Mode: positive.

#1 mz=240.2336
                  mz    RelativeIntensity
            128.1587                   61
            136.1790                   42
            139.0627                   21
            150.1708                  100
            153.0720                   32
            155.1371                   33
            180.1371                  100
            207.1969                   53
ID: Best ion formula, uncertain: C15H30NO+. A better scan would help confirm this. Much of the strong signal is not assigned to this ion. Retention time: 5.7 min.

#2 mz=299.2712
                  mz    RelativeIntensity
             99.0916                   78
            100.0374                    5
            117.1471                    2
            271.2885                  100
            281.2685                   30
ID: Best ion formula, uncertain: C17H35N2O2+. Much of the strong signal is not assigned to this ion. Retention time: 5.9 min.

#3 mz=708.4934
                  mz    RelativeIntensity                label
            121.0657                   13             C8H9O+
            131.0704                    3
            133.0868                  100           C6H13O3+
            147.0811                   10           C10H11O+
            149.0969                    5           C10H13O+
            165.0921                   23          C10H13O2+
            167.1078                    5          C10H15O2+
            175.0980                    4           C8H15O4+
            177.1128                   24           C8H17O4+
            191.1078                    4
            193.1239                    4
            209.1180                   10          C12H17O3+
            233.1914                   44           C16H25O+
            235.1342                    4
            247.2069                    5           C17H27O+
            259.2071                    9           C18H27O+
            277.2179                   74          C18H29O2+
            321.2446                    8          C20H33O3+
ID: Ion C36H70NO12+, likely [M+NH4]+ of C36H66O12; structure open. Estimated probability 0.89. Retention time: 5.7 min.
Ranked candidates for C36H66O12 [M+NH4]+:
Octoxynol-11, CC(C)(C)CC(C)(C)c1ccc(OCCOCCOCCOCCOCCOCCOCCOCCOCCOCCOCCO)cc1: 44%
CCCCCCCCc1ccc(OCCOCCOCCOCCOCCOCCOCCOCCOCCOCCOCCO)cc1: 20%
other: 36%

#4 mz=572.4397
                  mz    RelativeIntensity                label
             97.1024                    3
             99.1174                    5             C7H15+
            102.1289                    2
            117.0917                   12           C6H13O2+
            131.0716                    4
            133.0868                  100           C6H13O3+
            135.0820                    2
            135.1028                    2
            141.1645                    5            C10H21+
            175.0983                    1
            177.1132                   34           C8H17O4+
            185.1910                    6           C12H25O+
            221.1410                    3
            229.2178                   10          C14H29O2+
            273.2433                    4
            283.1773                    1
            307.6904                    1
            323.9503                    1
ID: Tentatively CCCCCCCCCCOCCOCCOCCOCCOCCOCCOCCOCCOCCO or a related isomer (C28H58O10, [M+NH4]+). Likely class: Organooxygen compounds. Estimated probability 0.50. Retention time: 6.0 min.
Ranked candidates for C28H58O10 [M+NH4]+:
CCCCCCCCCCOCCOCCOCCOCCOCCOCCOCCOCCOCCO: 50%
CC(C)CCCCCCCOCCOCCOCCOCCOCCOCCOCCOCCOCCO: 5%
other: 45%

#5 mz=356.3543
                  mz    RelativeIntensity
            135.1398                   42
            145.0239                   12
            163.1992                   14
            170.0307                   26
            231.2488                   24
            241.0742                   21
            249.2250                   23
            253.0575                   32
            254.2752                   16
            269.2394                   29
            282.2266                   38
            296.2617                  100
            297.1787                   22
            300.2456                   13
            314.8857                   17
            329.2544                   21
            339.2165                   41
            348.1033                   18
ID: Best ion formula, uncertain: C22H46NO2+. Much of the strong signal is not assigned to this ion. Retention time: 5.7 min.

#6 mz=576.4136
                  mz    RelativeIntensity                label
            121.0658                   24             C8H9O+
            131.0715                    5           C6H11O3+
            133.0870                  100           C6H13O3+
            147.0816                   10           C10H11O+
            149.0971                    4
            165.0922                   35          C10H13O2+
            167.1081                    4          C10H15O2+
            177.1135                   31           C8H17O4+
            191.1081                    7          C12H15O2+
            209.1188                   18          C12H17O3+
            211.1344                    4
            221.1403                    4          C10H21O5+
            233.1917                   40           C16H25O+
            259.2068                    5           C18H27O+
            277.2183                   84          C18H29O2+
            321.2448                    9
            447.2622                   13 C22H39O9+ loss of C8H19N
            559.3889                    7 C30H55O9+ loss of NH3
ID: [M+NH4]+ of C30H54O9; best candidate, uncertain: Anapoe-X-114, CC(C)(C)CC(C)(C)c1ccc(OCCOCCOCCOCCOCCOCCOCCOCCO)cc1. Likely class: Benzene and substituted derivatives. Estimated probability 0.61. Retention time: 6.0 min.
Ranked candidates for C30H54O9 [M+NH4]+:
Anapoe-X-114, CC(C)(C)CC(C)(C)c1ccc(OCCOCCOCCOCCOCCOCCOCCOCCO)cc1: 61%
other: 39%

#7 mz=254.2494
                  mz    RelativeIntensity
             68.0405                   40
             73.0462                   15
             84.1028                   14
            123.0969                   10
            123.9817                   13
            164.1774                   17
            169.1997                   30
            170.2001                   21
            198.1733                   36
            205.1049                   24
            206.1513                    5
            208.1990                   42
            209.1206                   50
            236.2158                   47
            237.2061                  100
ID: Best ion formula, uncertain: C16H32NO+. A better scan would help confirm this. Much of the strong signal is not assigned to this ion. Retention time: 5.7 min.

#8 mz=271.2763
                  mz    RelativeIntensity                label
            240.2339                  100 C15H30NO+ loss of CH5N
            240.2710                    1
            254.2496                   16 C16H32NO+ loss of NH3
            271.2762                   74 C16H35N2O+ (precursor)
ID: Tentatively N-[3-(methylamino)propyl]dodecanamide, CCCCCCCCCCCC(=O)NCCCNC or a related isomer (C16H34N2O, [M+H]+). Estimated probability 0.67. Retention time: 5.8 min.
Ranked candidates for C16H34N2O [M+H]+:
N-[3-(methylamino)propyl]dodecanamide, CCCCCCCCCCCC(=O)NCCCNC: 67%
other: 33%

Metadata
Source: Homo sapiens
Mass spectrometer: LTQ Orbitrap Velos
This injection: material: cells; treatment: viral protein M plasmid; time: 48 h; strain: HEK293T
Project: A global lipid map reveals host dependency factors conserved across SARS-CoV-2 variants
